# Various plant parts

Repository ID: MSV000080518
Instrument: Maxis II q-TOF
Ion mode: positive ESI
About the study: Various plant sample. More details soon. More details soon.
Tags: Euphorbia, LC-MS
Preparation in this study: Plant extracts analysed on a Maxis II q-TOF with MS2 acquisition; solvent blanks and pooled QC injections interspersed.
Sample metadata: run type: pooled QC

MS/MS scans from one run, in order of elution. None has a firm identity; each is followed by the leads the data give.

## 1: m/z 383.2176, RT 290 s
383.2207 19 (C24H31O4+ (precursor))
314.1759 13
313.1776 49 (C20H25O3+ (C4H6O lost))
296.1709 19
295.1673 100 (C20H23O2+ (C4H8O2 lost))
277.1560 19 (C20H21O+)
267.1691 25
258.1185 9
257.1171 50 (C16H17O3+)
253.1579 23 (C18H21O+)
239.1063 19 (C16H15O2+)
225.1251 10 (C16H17O+)
211.1119 9 (C15H15O+)
171.0793 10 (C12H11O+)
-> Tentative composition C24H31O4+.

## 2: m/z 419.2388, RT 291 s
419.2417 16 (C24H35O6+ (precursor))
331.1873 47 (C20H27O4+ (C4H8O2 lost))
313.1763 43 (C20H25O3+)
303.1920 13 (C19H27O3+)
286.1883 16
285.1836 100 (C19H25O2+)
271.1666 15 (C18H23O2+)
267.1723 29 (C19H23O+)
253.1532 11
249.1652 11
243.1698 17
215.1404 12 (C15H19O+)
165.0934 11
119.0843 14 (C9H11+)
-> Likely formula C24H34O6 ([M+H]+, ion C24H35O6+). This scan alone may not settle the call.

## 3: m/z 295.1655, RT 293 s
295.1696 100 (C20H23O2+ (precursor))
277.1561 15 (C20H21O+ (H2O lost))
267.1703 20
262.1301 6
249.1596 7
239.1788 6 (C18H23+ (C2O2 lost))
235.1104 8 (C17H15O+ (C3H8O lost))
225.1252 11 (C16H17O+ (C4H6O lost))
212.1137 6
207.1156 9 (C16H15+ (C4H8O2 lost))
189.1268 6 (C13H17O+)
188.1183 13
185.1323 10 (C14H17+)
107.0843 6 (C8H11+)
-> The ion is C20H23O2+.

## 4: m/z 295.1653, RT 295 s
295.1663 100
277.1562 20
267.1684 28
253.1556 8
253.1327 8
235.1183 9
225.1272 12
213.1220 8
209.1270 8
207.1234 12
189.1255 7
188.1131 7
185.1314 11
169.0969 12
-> The ion is C20H23O2+. This scan alone may not settle the call.

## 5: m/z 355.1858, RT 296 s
355.1889 8 (C22H27O4+ (precursor))
313.1727 5
296.2310 4
296.1672 14
295.2238 4
295.1685 100 (C20H23O2+ (C2H4O2 lost))
294.9794 4
278.1626 5
277.1454 11 (C16H21O4+ (C6H6 lost))
267.1716 17 (C19H23O+ (C3H4O3 lost))
253.1522 5
219.7441 3
145.0978 4
71.0209 4
-> Tentative composition C22H27O4+. This scan alone may not settle the call.

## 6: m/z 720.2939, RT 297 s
720.3040 55 (C39H46NO12+ (precursor))
660.2783 21 (C37H42NO10+ (C2H4O2 lost))
618.2717 25 (C35H40NO9+)
558.2420 14 (C33H36NO7+)
540.2438 17 (C26H38NO11+)
496.2347 23
436.2091 13 (C26H30NO5+)
313.1795 20 (C20H25O3+)
309.1827 16 (C21H25O2+)
296.1731 14
295.1684 44 (C20H23O2+)
124.0385 71 (C6H6NO2+)
106.0295 32 (C6H4NO+)
105.0330 100 (C7H5O+)
-> Likely formula C39H45NO12 ([M+H]+, ion C39H46NO12+).

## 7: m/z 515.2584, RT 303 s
515.2604 100 (C29H39O8+ (precursor))
373.2019 15 (C22H29O5+)
355.1848 18
314.1810 15
313.1769 57 (C20H25O3+)
295.1678 92 (C20H23O2+)
285.1830 18 (C19H25O2+)
277.1593 24 (C20H21O+)
267.1724 52 (C19H23O+)
255.1378 17 (C17H19O2+)
249.1607 16 (C19H21+)
225.1261 15 (C16H17O+)
161.0936 23
83.0500 59 (C5H7O+)
-> Tentative composition C29H39O8+.

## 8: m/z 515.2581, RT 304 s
515.2598 100 (C29H39O8+ (precursor))
415.2093 15 (C24H31O6+)
355.1947 18
313.1773 52 (C20H25O3+)
295.1660 77 (C20H23O2+)
277.1567 24 (C20H21O+)
267.1710 54 (C19H23O+)
249.1630 23 (C19H21+)
239.1402 13 (C17H19O+)
211.1106 18 (C15H15O+)
187.1100 21 (C13H15O+)
173.0953 16 (C12H13O+)
161.0934 29
83.0497 81 (C5H7O+)
-> Tentative composition C29H39O8+.

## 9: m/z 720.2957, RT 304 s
720.2958 81 (C39H46NO12+ (precursor))
678.2884 15 (C37H44NO11+ (C2H2O lost))
660.2769 30 (C37H42NO10+ (C2H4O2 lost))
619.2691 14
618.2673 42 (C35H40NO9+)
496.2300 19 (C28H34NO7+)
436.2124 17
313.1748 23
295.1664 55 (C20H23O2+)
277.1561 15 (C20H21O+)
267.1694 17
124.0383 67 (C6H6NO2+)
106.0286 19 (C6H4NO+)
105.0328 100 (C7H5O+)
-> Likely formula C39H45NO12 ([M+H]+, ion C39H46NO12+).

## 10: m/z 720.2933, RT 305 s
720.3009 87 (C39H46NO12+ (precursor))
678.2861 25 (C37H44NO11+ (C2H2O lost))
660.2762 39 (C37H42NO10+ (C2H4O2 lost))
618.2650 40 (C35H40NO9+)
600.2531 22 (C35H38NO8+)
558.2453 15 (C33H36NO7+)
496.2339 20
399.1935 17 (C27H27O3+)
313.1761 20 (C20H25O3+)
295.1666 58 (C20H23O2+)
277.1538 21
267.1749 25 (C19H23O+)
124.0383 65 (C6H6NO2+)
105.0332 100 (C7H5O+)
-> Likely formula C39H45NO12 ([M+H]+, ion C39H46NO12+).

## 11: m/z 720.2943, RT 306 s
720.2979 84 (C39H46NO12+ (precursor))
678.2836 11 (C37H44NO11+ (C2H2O lost))
661.2740 15
660.2787 30 (C37H42NO10+ (C2H4O2 lost))
618.2682 28 (C35H40NO9+)
496.2308 24 (C28H34NO7+)
436.2066 11
399.1896 11
313.1778 28 (C20H25O3+)
295.1680 43 (C20H23O2+)
267.1731 14 (C19H23O+)
124.0383 53 (C6H6NO2+)
106.0331 18
105.0326 100 (C7H5O+)
-> Likely formula C39H45NO12 ([M+H]+, ion C39H46NO12+). This scan alone may not settle the call.

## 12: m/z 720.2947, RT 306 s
720.2979 70 (C39H46NO12+ (precursor))
660.2770 31 (C37H42NO10+ (C2H4O2 lost))
618.2708 32 (C35H40NO9+)
558.2462 14 (C33H36NO7+)
496.2332 17
478.2183 14 (C28H32NO6+)
436.2077 14
418.2009 13 (C26H28NO4+)
313.1772 20 (C20H25O3+)
295.1648 52
267.1721 19 (C19H23O+)
124.0383 66 (C6H6NO2+)
106.0288 19 (C6H4NO+)
105.0324 100 (C7H5O+)
-> Likely formula C39H45NO12 ([M+H]+, ion C39H46NO12+).

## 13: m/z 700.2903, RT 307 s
700.2917 71 (C36H46NO13+ (precursor))
640.2743 16 (C34H42NO11+ (C2H4O2 lost))
520.2271 20 (C30H34NO7+)
478.2206 21 (C28H32NO6+)
468.2367 25 (C27H34NO6+)
418.1970 15
337.1817 15
295.1650 46
285.1820 14 (C19H25O2+)
277.1561 52 (C20H21O+)
267.1717 30 (C19H23O+)
249.1615 21 (C19H21+)
124.0391 100 (C6H6NO2+)
106.0271 22 (C6H4NO+)
-> Tentative composition C36H46NO13+.

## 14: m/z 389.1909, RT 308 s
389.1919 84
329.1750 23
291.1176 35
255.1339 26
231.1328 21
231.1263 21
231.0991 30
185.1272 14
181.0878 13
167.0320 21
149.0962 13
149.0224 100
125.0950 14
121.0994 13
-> Unassigned.

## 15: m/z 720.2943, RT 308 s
720.2979 76 (C39H46NO12+ (precursor))
660.2831 26 (C37H42NO10+ (C2H4O2 lost))
619.2670 14
618.2660 45 (C35H40NO9+)
558.2528 15
540.2366 15 (C33H34NO6+)
496.2318 23 (C28H34NO7+)
313.1778 27 (C20H25O3+)
295.1682 52 (C20H23O2+)
277.1573 15 (C20H21O+)
267.1722 21 (C19H23O+)
124.0389 82 (C6H6NO2+)
106.0292 27 (C6H4NO+)
105.0332 100 (C7H5O+)
-> Likely formula C39H45NO12 ([M+H]+, ion C39H46NO12+).

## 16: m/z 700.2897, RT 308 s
700.2947 100 (C36H46NO13+ (precursor))
640.2723 19 (C34H42NO11+ (C2H4O2 lost))
598.2607 18 (C32H40NO10+)
520.2292 22 (C30H34NO7+)
478.2193 16 (C28H32NO6+)
418.1982 16 (C26H28NO4+)
337.1791 13 (C22H25O3+)
296.1723 16
295.1665 45 (C20H23O2+)
277.1565 38 (C20H21O+)
267.1730 27 (C19H23O+)
249.1622 17 (C19H21+)
124.0388 63 (C6H6NO2+)
106.0281 23 (C6H4NO+)
-> Tentative composition C36H46NO13+.

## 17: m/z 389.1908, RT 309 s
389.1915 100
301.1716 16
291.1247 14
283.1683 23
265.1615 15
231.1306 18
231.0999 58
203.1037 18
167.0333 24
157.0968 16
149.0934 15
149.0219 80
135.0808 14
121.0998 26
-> Not annotated.

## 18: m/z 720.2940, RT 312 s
720.2981 89 (C39H46NO12+ (precursor))
661.2762 22
660.2767 39 (C37H42NO10+ (C2H4O2 lost))
619.2759 16
618.2668 43 (C35H40NO9+)
540.2310 18
496.2309 23 (C28H34NO7+)
418.1983 17 (C26H28NO4+)
313.1773 26 (C20H25O3+)
295.1678 53 (C20H23O2+)
277.1581 17 (C20H21O+)
124.0386 75 (C6H6NO2+)
106.0297 17 (C6H4NO+)
105.0331 100 (C7H5O+)
-> Likely formula C39H45NO12 ([M+H]+, ion C39H46NO12+).

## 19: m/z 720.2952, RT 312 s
720.2993 71 (C39H46NO12+ (precursor))
660.2790 30 (C37H42NO10+ (C2H4O2 lost))
619.2669 14
618.2682 39 (C35H40NO9+)
540.2334 13 (C33H34NO6+)
496.2282 17 (C28H34NO7+)
478.2245 14
436.2079 14
313.1788 22 (C20H25O3+)
295.1687 43 (C20H23O2+)
267.1731 18 (C19H23O+)
124.0389 64 (C6H6NO2+)
106.0320 25
105.0332 100 (C7H5O+)
-> Likely formula C39H45NO12 ([M+H]+, ion C39H46NO12+).

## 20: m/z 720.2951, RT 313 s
720.2997 100 (C39H46NO12+ (precursor))
678.2908 16 (C37H44NO11+ (C2H2O lost))
660.2794 36 (C37H42NO10+ (C2H4O2 lost))
619.2731 18
618.2685 35 (C35H40NO9+)
600.2619 16 (C35H38NO8+)
540.2354 18 (C33H34NO6+)
496.2328 23
313.1790 18 (C20H25O3+)
295.1661 49 (C20H23O2+)
267.1750 18 (C19H23O+)
124.0384 77 (C6H6NO2+)
106.0309 20
105.0330 98 (C7H5O+)
-> Likely formula C39H45NO12 ([M+H]+, ion C39H46NO12+).

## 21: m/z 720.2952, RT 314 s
720.2995 100 (C39H46NO12+ (precursor))
661.2823 17
660.2797 43 (C37H42NO10+ (C2H4O2 lost))
618.2709 44 (C35H40NO9+)
540.2324 15 (C33H34NO6+)
496.2302 21 (C28H34NO7+)
418.2010 16 (C26H28NO4+)
313.1786 21 (C20H25O3+)
295.1674 56 (C20H23O2+)
277.1573 19 (C20H21O+)
267.1719 19 (C19H23O+)
124.0388 78 (C6H6NO2+)
106.0324 19
105.0334 94 (C7H5O+)
-> Likely formula C39H45NO12 ([M+H]+, ion C39H46NO12+).

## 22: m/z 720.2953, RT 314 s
720.2996 93 (C39H46NO12+ (precursor))
661.2822 18
660.2778 31 (C37H42NO10+ (C2H4O2 lost))
618.2672 45 (C35H40NO9+)
558.2429 15 (C33H36NO7+)
540.2390 16 (C33H34NO6+)
496.2340 17
313.1767 31 (C20H25O3+)
295.1676 53 (C20H23O2+)
277.1566 18 (C20H21O+)
267.1711 19 (C19H23O+)
124.0385 71 (C6H6NO2+)
106.0281 15 (C6H4NO+)
105.0331 100 (C7H5O+)
-> Likely formula C39H45NO12 ([M+H]+, ion C39H46NO12+).

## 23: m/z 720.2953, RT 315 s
720.2999 96 (C39H46NO12+ (precursor))
660.2760 37 (C37H42NO10+ (C2H4O2 lost))
618.2676 36 (C35H40NO9+)
600.2542 18 (C35H38NO8+)
558.2476 21 (C33H36NO7+)
496.2315 24 (C28H34NO7+)
418.1990 18 (C26H28NO4+)
313.1762 27 (C20H25O3+)
295.1673 61 (C20H23O2+)
277.1551 19 (C20H21O+)
267.1730 18 (C19H23O+)
124.0385 70 (C6H6NO2+)
106.0286 22 (C6H4NO+)
105.0326 100 (C7H5O+)
-> Likely formula C39H45NO12 ([M+H]+, ion C39H46NO12+).

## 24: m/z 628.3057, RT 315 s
628.3074 36 (C34H46NO10+ (precursor))
610.3027 12 (C34H44NO9+ (H2O lost))
587.3040 13
586.2995 42 (C32H44NO9+ (C2H2O lost))
568.2905 24 (C32H42NO8+ (C2H4O2 lost))
480.2382 20 (C28H34NO6+)
438.2255 18 (C26H32NO5+)
420.2122 37
315.1914 14 (C20H27O3+)
298.1884 11
297.1839 56 (C20H25O2+)
279.1712 23 (C20H23O+)
124.0384 100 (C6H6NO2+)
106.0285 18 (C6H4NO+)
-> [M+H]+ of C34H45NO10; a weak lead is C=C1CC(OC(C)=O)C(OC(=O)c2cccnc2)C(C)(C)C=CC(C)C(=O)C2(OC(C)=O)CC(C)C(OC(=O)C(C)C)C2C1O or something close to it.

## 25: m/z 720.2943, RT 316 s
720.2988 66 (C39H46NO12+ (precursor))
661.2800 13
660.2778 30 (C37H42NO10+ (C2H4O2 lost))
618.2654 37 (C35H40NO9+)
600.2582 14 (C35H38NO8+)
496.2345 16
436.2154 18
313.1771 23 (C20H25O3+)
295.1666 50 (C20H23O2+)
277.1583 14 (C20H21O+)
267.1729 19 (C19H23O+)
124.0382 75 (C6H6NO2+)
106.0313 24
105.0331 100 (C7H5O+)
-> Likely formula C39H45NO12 ([M+H]+, ion C39H46NO12+).

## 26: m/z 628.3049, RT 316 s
628.3109 29 (C34H46NO10+ (precursor))
610.2956 13 (C34H44NO9+ (H2O lost))
586.3013 41 (C32H44NO9+ (C2H2O lost))
568.2889 32 (C32H42NO8+ (C2H4O2 lost))
480.2367 22 (C28H34NO6+)
438.2263 30 (C26H32NO5+)
420.2149 41 (C26H30NO4+)
298.1868 14
297.1835 59 (C20H25O2+)
279.1731 25 (C20H23O+)
269.1871 18 (C19H25O+)
251.1758 15
124.0383 100 (C6H6NO2+)
106.0280 21 (C6H4NO+)
-> [M+H]+ of C34H45NO10; a weak lead is C=C1CC(OC(C)=O)C(OC(=O)c2cccnc2)C(C)(C)C=CC(C)C(=O)C2(OC(C)=O)CC(C)C(OC(=O)C(C)C)C2C1O or something close to it.

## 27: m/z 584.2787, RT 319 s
584.2855 21 (C32H42NO9+ (precursor))
462.2513 5 (C25H36NO7+)
461.2532 23 (C26H37O7+)
401.2300 6
332.1927 7
331.1874 39 (C20H27O4+)
314.1815 5
313.1784 39 (C20H25O3+)
295.1667 23 (C20H23O2+)
285.1834 6 (C19H25O2+)
139.1098 6 (C9H15O+)
125.0433 7
124.0387 100 (C6H6NO2+)
121.1003 8 (C9H13+)
-> [M+H]+ of C32H41NO9; a weak lead is CC(=O)OC(CC1=CC(=O)OC1)C1(C)C2CCC=C(C)C2(C)C(OC(=O)c2cccnc2)C(OC(=O)C(C)C)C1(C)O or something close to it.
Chance of each structure for C32H41NO9 [M+H]+: CC(=O)OC(CC1=CC(=O)OC1)C1(C)C2CCC=C(C)C2(C)C(OC(=O)c2cccnc2)C(OC(=O)C(C)C)C1(C)O (0.22); other (0.78)

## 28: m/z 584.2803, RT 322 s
584.2844 23 (C32H42NO9+ (precursor))
462.2584 8
461.2525 23 (C26H37O7+)
401.2299 4
332.1920 8
331.1892 45 (C20H27O4+)
314.1806 8
313.1774 37 (C20H25O3+)
295.1679 18 (C20H23O2+)
285.1848 5 (C19H25O2+)
177.0891 6 (C11H13O2+)
125.0417 7
124.0387 100 (C6H6NO2+)
121.1010 6 (C9H13+)
-> [M+H]+ of C32H41NO9; a weak lead is CC(=O)OC(CC1=CC(=O)OC1)C1(C)C2CCC=C(C)C2(C)C(OC(=O)c2cccnc2)C(OC(=O)C(C)C)C1(C)O or something close to it.
Chance of each structure for C32H41NO9 [M+H]+: CC(=O)OC(CC1=CC(=O)OC1)C1(C)C2CCC=C(C)C2(C)C(OC(=O)c2cccnc2)C(OC(=O)C(C)C)C1(C)O (0.22); other (0.78)

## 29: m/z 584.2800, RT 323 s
584.2839 23 (C32H42NO9+ (precursor))
462.2514 7 (C25H36NO7+)
461.2523 26 (C26H37O7+)
401.2313 6 (C24H33O5+)
332.1924 8
331.1888 42 (C20H27O4+)
314.1820 7
313.1780 37 (C20H25O3+)
295.1666 19 (C20H23O2+)
285.1843 6 (C19H25O2+)
177.0910 6 (C11H13O2+)
125.0406 6
124.0387 100 (C6H6NO2+)
121.1004 7 (C9H13+)
-> [M+H]+ of C32H41NO9; a weak lead is CC(=O)OC(CC1=CC(=O)OC1)C1(C)C2CCC=C(C)C2(C)C(OC(=O)c2cccnc2)C(OC(=O)C(C)C)C1(C)O or something close to it.
Chance of each structure for C32H41NO9 [M+H]+: CC(=O)OC(CC1=CC(=O)OC1)C1(C)C2CCC=C(C)C2(C)C(OC(=O)c2cccnc2)C(OC(=O)C(C)C)C1(C)O (0.22); other (0.78)
